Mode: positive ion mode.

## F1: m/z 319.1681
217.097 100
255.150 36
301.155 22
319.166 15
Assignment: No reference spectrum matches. Formula: undetermined. Observed at 273 s.

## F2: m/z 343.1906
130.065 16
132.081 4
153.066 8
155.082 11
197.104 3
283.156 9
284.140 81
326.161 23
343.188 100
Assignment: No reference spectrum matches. Formula: undetermined. Observed at 280 s.

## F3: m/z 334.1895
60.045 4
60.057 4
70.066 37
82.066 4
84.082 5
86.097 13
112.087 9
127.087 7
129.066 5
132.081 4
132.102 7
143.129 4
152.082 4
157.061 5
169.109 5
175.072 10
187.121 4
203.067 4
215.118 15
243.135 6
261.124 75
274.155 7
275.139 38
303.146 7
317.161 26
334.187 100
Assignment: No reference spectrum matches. Formula: undetermined. Low-mass fragments fit 86.097 C5H12N+, 84.082 C5H10N+, 70.066 C4H8N+, 60.045 C2H6NO+. Commonly read as 86.097 (leucine or isoleucine immonium), 70.066 (proline immonium), though other structures fit. Observed at 255 s.

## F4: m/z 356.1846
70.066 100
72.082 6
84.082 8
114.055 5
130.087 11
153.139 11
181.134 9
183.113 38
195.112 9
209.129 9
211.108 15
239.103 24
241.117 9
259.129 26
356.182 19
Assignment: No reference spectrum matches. Formula: undetermined. Low-mass fragments fit 84.082 C5H10N+, 72.082 C4H10N+, 70.066 C4H8N+. Commonly read as 70.066 (proline immonium), though other structures fit. Observed at 281 s.

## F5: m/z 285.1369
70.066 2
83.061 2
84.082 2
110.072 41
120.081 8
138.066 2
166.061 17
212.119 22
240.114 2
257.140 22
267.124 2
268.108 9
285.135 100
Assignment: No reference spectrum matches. Formula: undetermined. Low-mass fragments fit 83.061 C4H7N2+, 70.066 C4H8N+. Observed at 272 s.

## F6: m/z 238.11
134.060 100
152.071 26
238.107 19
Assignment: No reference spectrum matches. Formula: undetermined. Observed at 268 s.

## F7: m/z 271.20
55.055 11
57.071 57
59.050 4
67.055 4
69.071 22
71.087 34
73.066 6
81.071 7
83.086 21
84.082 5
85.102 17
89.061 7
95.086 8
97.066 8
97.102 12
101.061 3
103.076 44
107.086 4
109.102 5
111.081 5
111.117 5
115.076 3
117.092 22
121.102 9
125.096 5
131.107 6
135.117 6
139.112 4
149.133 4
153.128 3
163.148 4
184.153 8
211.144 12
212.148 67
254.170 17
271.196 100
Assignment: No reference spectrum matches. Formula: undetermined. Low-mass fragments fit 111.117 C8H15+, 109.102 C8H13+, 107.086 C8H11+, 97.102 C7H13+, 95.086 C7H11+, 89.061 C4H9O2+, 85.102 C6H13+, 84.082 C5H10N+, 83.086 C6H11+, 81.071 C6H9+, 71.087 C5H11+, 69.071 C5H9+, 67.055 C5H7+, 59.050 C3H7O+, 57.071 C4H9+, 55.055 C4H7+. Observed at 272 s.

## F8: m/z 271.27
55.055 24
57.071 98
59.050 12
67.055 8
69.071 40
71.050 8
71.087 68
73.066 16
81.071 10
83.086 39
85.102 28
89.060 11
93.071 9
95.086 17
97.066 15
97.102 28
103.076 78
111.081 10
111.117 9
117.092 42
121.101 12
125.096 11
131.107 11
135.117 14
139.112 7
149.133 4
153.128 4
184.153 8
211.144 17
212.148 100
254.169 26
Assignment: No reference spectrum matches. Formula: undetermined. Low-mass fragments fit 71.087 C5H11+, 69.071 C5H9+, 67.055 C5H7+, 59.050 C3H7O+, 57.071 C4H9+, 55.055 C4H7+. Observed at 273 s.

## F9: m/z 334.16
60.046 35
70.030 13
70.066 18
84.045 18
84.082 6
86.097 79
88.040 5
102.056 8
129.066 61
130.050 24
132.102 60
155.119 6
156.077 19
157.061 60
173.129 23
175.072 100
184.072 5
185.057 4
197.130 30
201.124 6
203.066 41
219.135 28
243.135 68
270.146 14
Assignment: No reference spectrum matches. Formula: undetermined. Low-mass fragments fit 102.056 C4H8NO2+, 86.097 C5H12N+, 84.082 C5H10N+, 84.045 C4H6NO+, 70.066 C4H8N+, 70.030 C3H4NO+, 60.046 C2H6NO+. Commonly read as 84.045 (glutamate or glutamine fragment), 70.066 (proline immonium), though other structures fit. Observed at 278 s.

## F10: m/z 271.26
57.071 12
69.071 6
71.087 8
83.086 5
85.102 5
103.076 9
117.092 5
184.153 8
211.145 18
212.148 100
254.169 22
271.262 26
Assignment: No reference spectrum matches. Formula: undetermined. Low-mass fragments fit 71.087 C5H11+, 69.071 C5H9+, 57.071 C4H9+. Observed at 264 s.

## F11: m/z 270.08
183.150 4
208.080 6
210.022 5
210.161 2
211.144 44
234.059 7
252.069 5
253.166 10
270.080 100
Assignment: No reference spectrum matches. Formula: undetermined. Observed at 275 s.

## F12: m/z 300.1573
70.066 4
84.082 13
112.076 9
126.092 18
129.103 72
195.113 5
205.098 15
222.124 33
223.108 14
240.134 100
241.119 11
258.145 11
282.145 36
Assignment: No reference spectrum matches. Formula: undetermined. Low-mass fragments fit 84.082 C5H10N+. Observed at 256 s.

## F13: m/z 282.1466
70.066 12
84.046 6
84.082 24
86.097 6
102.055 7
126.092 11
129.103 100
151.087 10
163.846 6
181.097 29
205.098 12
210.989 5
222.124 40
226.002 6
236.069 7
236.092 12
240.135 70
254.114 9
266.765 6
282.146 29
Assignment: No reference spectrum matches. Formula: undetermined. Low-mass fragments fit 102.055 C4H8NO2+, 86.097 C5H12N+, 84.082 C5H10N+, 84.046 C4H6NO+, 70.066 C4H8N+. Commonly read as 84.082 (lysine or pipecolate immonium), though other structures fit. Observed at 256 s.

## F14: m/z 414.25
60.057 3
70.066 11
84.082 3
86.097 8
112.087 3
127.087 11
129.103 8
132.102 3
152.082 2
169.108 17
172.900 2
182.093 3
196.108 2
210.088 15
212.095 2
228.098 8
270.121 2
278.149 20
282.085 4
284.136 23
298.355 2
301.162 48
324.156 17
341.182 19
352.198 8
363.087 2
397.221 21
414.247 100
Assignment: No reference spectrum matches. Formula: undetermined. Low-mass fragments fit 86.097 C5H12N+, 84.082 C5H10N+, 70.066 C4H8N+. Commonly read as 86.097 (leucine or isoleucine immonium), 70.066 (proline immonium), though other structures fit. Observed at 271 s.

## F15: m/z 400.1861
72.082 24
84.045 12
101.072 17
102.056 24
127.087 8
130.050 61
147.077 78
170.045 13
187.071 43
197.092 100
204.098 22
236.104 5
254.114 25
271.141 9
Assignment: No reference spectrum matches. Formula: undetermined. Low-mass fragments fit 102.056 C4H8NO2+, 101.072 C4H9N2O+, 84.045 C4H6NO+, 72.082 C4H10N+. Observed at 284 s.

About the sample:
Organism: Streptomyces coelicolor
Mass spectrometer: Diones UltiMate 3000
Preparation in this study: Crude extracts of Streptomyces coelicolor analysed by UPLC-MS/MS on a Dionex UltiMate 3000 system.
Study: Streptomyces data August 2019
Accession: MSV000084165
